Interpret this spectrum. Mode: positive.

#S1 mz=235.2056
{"data": [[109.0995, 89], [121.1009, 121, "C9H13+ (C7H14O lost)"], [137.0941, 102], [137.1314, 98, "C10H17+ (C6H10O lost)"], [151.1408, 60], [161.1340, 294], [165.1299, 41], [178.1627, 74], [191.1808, 122, "C14H23+ (C2H4O lost)"], [209.1884, 73, "C14H25O+ (C2H2 lost)"], [217.1943, 369, "C16H25+ (H2O lost)"], [219.2154, 112], [235.2041, 1000, "C16H27O+ precursor"]]}
ID: Best ion formula, uncertain: C16H27O+. Observed at 349 s.
Candidates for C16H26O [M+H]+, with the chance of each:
- 5-butyl-1,8a-dimethyl-2,3,7,8-tetrahydro-1H-naphthalen-2-ol, CCCCC1=CCCC2(C)C1=CCC(O)C2C, p=0.14
- CC1=CCC(C2=CCCC(C(C)O)C2)C1(C)C, p=0.13
- CC1OC2(C)CCC3CCCC=C3C2(C)C1C, p=0.08
- something else, p=0.65

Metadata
Organism or sample type: Homo sapiens
Instrument: maXis
Preparation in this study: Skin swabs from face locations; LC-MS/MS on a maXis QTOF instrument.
Treatment: Colgate facial cleanser
Material: facial skin swab
Time: day 1, 8 hours after first use
Data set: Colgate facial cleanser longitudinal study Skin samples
